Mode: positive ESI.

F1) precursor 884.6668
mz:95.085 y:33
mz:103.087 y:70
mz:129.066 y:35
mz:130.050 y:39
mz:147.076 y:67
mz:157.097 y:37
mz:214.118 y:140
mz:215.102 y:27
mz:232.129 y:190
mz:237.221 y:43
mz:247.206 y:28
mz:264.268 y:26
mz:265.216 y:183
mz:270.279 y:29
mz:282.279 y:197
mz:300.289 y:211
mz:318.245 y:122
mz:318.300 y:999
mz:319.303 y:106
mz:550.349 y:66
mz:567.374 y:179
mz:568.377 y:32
Fragments with one fitting formula: 147.076 C5H11N2O3+, 103.087 C4H11N2O+. No confident formula. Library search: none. Eluted at 6.0 min.

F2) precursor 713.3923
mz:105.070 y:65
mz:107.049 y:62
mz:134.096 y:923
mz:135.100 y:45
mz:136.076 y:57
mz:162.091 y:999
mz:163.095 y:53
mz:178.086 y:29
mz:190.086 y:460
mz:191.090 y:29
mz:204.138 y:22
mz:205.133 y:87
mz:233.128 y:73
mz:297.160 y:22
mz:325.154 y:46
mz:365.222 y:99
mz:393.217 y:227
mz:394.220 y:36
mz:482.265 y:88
Best ion formula, uncertain: C41H53N4O7+. Eluted at 6.0 min.
Fragment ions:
482.265 = C27H36N3O5+
393.217 = C24H29N2O3+
365.222 = C23H29N2O2+
325.154 = C19H21N2O3+
233.128 = C13H17N2O2+
205.133 = C12H17N2O+
190.086 = C11H12NO2+
162.091 = C10H12NO+
136.076 = C8H10NO+
134.096 = C9H12N+
107.049 = C7H7O+
105.070 = C8H9+

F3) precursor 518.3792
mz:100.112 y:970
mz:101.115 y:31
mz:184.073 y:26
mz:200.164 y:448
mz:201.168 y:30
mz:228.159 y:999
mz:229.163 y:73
Fragments with one fitting formula: 100.112 C6H14N+. Candidate ion formulas, none certain: C26H52N3O7+, score 0.09. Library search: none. Eluted at 6.0 min.

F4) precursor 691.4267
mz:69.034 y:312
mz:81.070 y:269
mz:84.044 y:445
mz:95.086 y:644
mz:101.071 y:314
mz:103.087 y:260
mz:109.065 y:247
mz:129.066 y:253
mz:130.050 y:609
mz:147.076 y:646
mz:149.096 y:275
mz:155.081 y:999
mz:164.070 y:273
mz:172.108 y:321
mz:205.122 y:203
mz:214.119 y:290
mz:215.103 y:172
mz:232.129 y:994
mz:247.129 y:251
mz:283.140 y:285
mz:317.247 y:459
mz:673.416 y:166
Ion C36H59N4O9+, likely [M+H]+ of C36H58N4O9; structure open. Eluted at 6.0 min.
Fragment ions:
673.416 = C36H57N4O8+ loss of H2O
317.247 = C21H33O2+
247.129 = C10H19N2O5+
232.129 = C9H18N3O4+
215.103 = C9H15N2O4+
214.119 = C9H16N3O3+
205.122 = C13H17O2+
172.108 = C7H14N3O2+
164.070 = C9H10NO2+
155.081 = C7H11N2O2+
149.096 = C10H13O+
147.076 = C5H11N2O3+
130.050 = C5H8NO3+
129.066 = C5H9N2O2+
109.065 = C7H9O+
103.087 = C4H11N2O+
101.071 = C4H9N2O+
95.086 = C7H11+
84.044 = C4H6NO+
81.070 = C6H9+
69.034 = C4H5O+

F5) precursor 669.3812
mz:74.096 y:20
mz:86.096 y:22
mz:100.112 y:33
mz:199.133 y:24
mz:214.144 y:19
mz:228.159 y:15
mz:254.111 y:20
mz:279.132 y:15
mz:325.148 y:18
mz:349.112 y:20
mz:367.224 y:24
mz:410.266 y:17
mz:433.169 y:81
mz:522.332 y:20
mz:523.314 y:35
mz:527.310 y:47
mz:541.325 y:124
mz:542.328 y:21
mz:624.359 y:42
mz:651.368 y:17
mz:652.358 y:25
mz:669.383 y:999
Best ion formula, uncertain: C34H54N4NaO8+. This ion alone may not settle the call. Eluted at 6.0 min.
Fragment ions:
669.383 = precursor
652.358 = C34H51N3NaO8+ loss of NH3
433.169 = C18H26N4NaO7+
349.112 = C13H18N4NaO6+
325.148 = C12H22N4NaO5+
279.132 = C12H20N2NaO4+
254.111 = C9H17N3NaO4+
228.159 = C12H22NO3+
214.144 = C11H20NO3+
199.133 = C11H19O3+
100.112 = C6H14N+
86.096 = C5H12N+
74.096 = C4H12N+

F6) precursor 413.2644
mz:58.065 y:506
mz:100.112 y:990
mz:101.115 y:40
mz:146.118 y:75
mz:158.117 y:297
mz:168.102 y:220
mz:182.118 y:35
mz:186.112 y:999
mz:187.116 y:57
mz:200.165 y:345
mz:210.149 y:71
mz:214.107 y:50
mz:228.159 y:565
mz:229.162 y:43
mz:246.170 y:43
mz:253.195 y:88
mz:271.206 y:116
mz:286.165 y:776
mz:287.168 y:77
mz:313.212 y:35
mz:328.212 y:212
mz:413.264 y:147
Candidate ion formulas, none certain: C21H37N2O6+, score 0.59. If right, neutral C21H36N2O6, [M+H]+. If C21H37N2O6+: main product ions: 328.212 C17H30NO5+, 286.165 C14H24NO5+, 271.206 C19H27O+, 253.195 C19H25+, 246.170 C12H24NO4+, 228.159 C12H22NO3+, 214.107 C10H16NO4+, 210.149 C12H20NO2+, 200.165 C11H22NO2+, 186.112 C9H16NO3+, 168.102 C9H14NO2+, 158.117 C8H16NO2+, 146.118 C7H16NO2+, 100.112 C6H14N+, 58.065 C3H8N+. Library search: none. Eluted at 5.9 min.

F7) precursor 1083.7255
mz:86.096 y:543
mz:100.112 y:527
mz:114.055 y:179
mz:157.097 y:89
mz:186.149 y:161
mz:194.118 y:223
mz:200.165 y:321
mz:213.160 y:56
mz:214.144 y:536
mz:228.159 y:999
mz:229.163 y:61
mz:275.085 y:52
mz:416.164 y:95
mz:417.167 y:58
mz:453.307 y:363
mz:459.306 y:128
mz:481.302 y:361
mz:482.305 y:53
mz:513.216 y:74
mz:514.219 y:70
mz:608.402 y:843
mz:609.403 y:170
Fragments with one fitting formula: 157.097 C7H13N2O2+, 114.055 C5H8NO2+, 100.112 C6H14N+, 86.096 C5H12N+. Often a marker: 86.096 (leucine or isoleucine immonium); isomers are possible. No confident formula. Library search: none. Eluted at 5.8 min.

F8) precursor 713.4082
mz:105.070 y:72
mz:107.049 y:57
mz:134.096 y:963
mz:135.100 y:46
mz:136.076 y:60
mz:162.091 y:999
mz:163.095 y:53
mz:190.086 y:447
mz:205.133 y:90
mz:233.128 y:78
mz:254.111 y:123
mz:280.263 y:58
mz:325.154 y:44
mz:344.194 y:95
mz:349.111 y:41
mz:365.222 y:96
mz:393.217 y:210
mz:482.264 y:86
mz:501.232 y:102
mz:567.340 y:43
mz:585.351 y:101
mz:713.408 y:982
Ion C36H58N4NaO9+, likely [M+Na]+ of C36H58N4O9; structure open. This ion alone may not settle the call. Eluted at 6.0 min.
Fragment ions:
713.408 = precursor
501.232 = C23H34N4NaO7+
393.217 = C24H29N2O3+
365.222 = C23H29N2O2+
349.111 = C13H18N4NaO6+
344.194 = C17H27N3NaO3+
325.154 = C19H21N2O3+
280.263 = C18H34NO+
254.111 = C9H17N3NaO4+
233.128 = C13H17N2O2+
205.133 = C12H17N2O+
190.086 = C11H12NO2+
162.091 = C10H12NO+
136.076 = C8H10NO+
134.096 = C9H12N+
107.049 = C7H7O+
105.070 = C8H9+

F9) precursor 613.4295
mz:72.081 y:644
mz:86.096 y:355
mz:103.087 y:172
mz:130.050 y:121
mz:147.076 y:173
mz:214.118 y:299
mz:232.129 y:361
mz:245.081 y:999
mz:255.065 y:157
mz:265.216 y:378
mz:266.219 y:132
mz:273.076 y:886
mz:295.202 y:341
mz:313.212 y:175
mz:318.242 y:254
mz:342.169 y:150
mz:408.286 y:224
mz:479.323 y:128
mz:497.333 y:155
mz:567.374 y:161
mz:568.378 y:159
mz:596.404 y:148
Ion C30H57N6O7+, likely [M+NH4]+ of C30H53N5O7; structure open. Eluted at 6.0 min.
Possible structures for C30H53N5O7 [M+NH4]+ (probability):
0.30 Isariin B, CCCCCCC1CC(=O)NCC(=O)NC(C(C)C)C(=O)NC(CC(C)C)C(=O)NC(C)C(=O)NC(C(C)C)C(=O)O1
0.28 CCCCC(C)C1CC(=O)NCC(=O)NC(C(C)C)C(=O)NC(CC(C)C)C(=O)NC(C)C(=O)NC(C(C)C)C(=O)O1
0.42 other
Fragment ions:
596.404 = C30H54N5O7+ loss of NH3
567.374 = C29H51N4O7+ loss of CH6N2
497.333 = C25H45N4O6+
479.323 = C25H43N4O5+
408.286 = C22H38N3O4+
318.242 = C20H32NO2+
295.202 = C16H27N2O3+
273.076 = C15H13O5+
265.216 = C17H29O2+
255.065 = C15H11O4+
245.081 = C14H13O4+
232.129 = C9H18N3O4+
214.118 = C9H16N3O3+
147.076 = C5H11N2O3+
130.050 = C5H8NO3+
103.087 = C4H11N2O+
86.096 = C5H12N+
72.081 = C4H10N+

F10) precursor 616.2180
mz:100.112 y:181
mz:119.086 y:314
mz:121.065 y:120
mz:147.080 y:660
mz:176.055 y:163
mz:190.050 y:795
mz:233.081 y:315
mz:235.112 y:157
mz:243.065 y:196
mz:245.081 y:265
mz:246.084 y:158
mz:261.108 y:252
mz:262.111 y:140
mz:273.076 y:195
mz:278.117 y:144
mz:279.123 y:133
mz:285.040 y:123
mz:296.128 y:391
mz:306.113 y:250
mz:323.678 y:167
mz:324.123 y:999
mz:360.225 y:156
Fragments with one fitting formula: 121.065 C8H9O+, 119.086 C9H11+, 100.112 C6H14N+. No confident formula. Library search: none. Eluted at 5.8 min.

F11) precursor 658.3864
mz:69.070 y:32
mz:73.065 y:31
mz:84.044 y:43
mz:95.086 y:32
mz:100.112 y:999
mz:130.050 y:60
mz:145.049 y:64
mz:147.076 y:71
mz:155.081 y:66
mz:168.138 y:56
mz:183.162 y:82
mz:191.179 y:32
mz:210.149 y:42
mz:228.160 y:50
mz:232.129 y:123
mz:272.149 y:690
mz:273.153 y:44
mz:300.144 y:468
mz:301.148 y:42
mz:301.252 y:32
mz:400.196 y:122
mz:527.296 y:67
Fragments with one fitting formula: 168.138 C10H18NO+, 155.081 C7H11N2O2+, 147.076 C5H11N2O3+, 130.050 C5H8NO3+, 100.112 C6H14N+. Candidate ion formulas, none certain: C34H57N3NaO6S+, score 0.10. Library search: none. Eluted at 5.9 min.

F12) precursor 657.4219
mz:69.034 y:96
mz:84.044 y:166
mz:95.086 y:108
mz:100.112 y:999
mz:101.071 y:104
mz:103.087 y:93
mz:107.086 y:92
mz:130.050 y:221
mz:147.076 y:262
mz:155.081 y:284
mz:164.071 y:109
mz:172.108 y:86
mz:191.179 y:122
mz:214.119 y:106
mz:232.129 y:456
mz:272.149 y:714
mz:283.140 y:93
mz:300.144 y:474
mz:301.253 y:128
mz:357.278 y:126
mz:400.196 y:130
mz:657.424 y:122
Fragments with one fitting formula: 155.081 C7H11N2O2+, 147.076 C5H11N2O3+, 130.050 C5H8NO3+, 107.086 C8H11+, 103.087 C4H11N2O+, 101.071 C4H9N2O+, 100.112 C6H14N+, 95.086 C7H11+, 84.044 C4H6NO+, 69.034 C4H5O+. Often a marker: 84.044 (glutamate or glutamine fragment); isomers are possible. Candidate ion formulas, none certain: C36H57N4O7+, score 0.47. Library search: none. Eluted at 5.9 min.

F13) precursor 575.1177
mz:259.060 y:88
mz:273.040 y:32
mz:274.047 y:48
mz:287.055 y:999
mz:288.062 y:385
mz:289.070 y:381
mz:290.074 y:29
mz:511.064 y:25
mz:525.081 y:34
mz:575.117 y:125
Best ion formula, uncertain: C30H23O12+. This ion alone may not settle the call. Eluted at 6.0 min.
Fragment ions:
575.117 = precursor
289.070 = C15H13O6+
288.062 = C15H12O6+•
287.055 = C15H11O6+
259.060 = C14H11O5+

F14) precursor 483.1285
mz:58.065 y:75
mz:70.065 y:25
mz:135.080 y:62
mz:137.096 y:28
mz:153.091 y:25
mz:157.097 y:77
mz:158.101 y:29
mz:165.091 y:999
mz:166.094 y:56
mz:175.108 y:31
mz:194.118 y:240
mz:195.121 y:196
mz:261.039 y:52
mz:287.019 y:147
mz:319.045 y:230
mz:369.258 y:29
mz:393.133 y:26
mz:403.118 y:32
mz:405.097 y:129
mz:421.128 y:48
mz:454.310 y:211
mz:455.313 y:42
Fragments with one fitting formula: 157.097 C7H13N2O2+, 135.080 C9H11O+, 58.065 C3H8N+. Candidate ion formulas, none certain: C17H27N2O12S+, score 0.14. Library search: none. Eluted at 5.8 min.

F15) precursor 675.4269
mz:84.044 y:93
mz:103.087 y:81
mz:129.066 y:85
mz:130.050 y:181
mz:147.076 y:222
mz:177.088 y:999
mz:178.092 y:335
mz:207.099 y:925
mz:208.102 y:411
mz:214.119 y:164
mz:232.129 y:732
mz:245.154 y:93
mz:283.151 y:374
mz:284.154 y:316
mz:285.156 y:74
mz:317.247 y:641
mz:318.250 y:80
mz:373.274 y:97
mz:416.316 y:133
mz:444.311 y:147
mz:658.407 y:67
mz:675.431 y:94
Fragments with one fitting formula: 147.076 C5H11N2O3+, 130.050 C5H8NO3+, 129.066 C5H9N2O2+, 103.087 C4H11N2O+, 84.044 C4H6NO+. No confident formula. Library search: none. Eluted at 5.8 min.

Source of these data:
Source: Alternaria
MS platform: Q Exactive
Study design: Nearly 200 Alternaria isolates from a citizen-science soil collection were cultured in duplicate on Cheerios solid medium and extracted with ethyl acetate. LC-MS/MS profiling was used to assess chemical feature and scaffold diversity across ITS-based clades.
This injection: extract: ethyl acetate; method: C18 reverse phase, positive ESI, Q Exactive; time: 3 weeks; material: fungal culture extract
Study: Chemical and Genetic Fungal Diversity
